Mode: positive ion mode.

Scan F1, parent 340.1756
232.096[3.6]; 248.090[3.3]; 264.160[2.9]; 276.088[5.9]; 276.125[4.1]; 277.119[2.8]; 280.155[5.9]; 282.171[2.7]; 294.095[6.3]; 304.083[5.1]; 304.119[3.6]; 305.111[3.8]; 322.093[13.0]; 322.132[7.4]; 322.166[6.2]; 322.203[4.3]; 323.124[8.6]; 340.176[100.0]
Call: Ion formula probably C17H26NO6+. This ion alone may not settle the call. Retention 0.6 min.

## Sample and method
Source given for the study: environmental samples
Mass spectrometer: Q Exactive
Preparation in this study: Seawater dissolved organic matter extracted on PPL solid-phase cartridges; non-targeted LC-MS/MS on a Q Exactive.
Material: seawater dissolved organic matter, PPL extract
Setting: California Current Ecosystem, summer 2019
Extract: PPL solid-phase extraction
Title: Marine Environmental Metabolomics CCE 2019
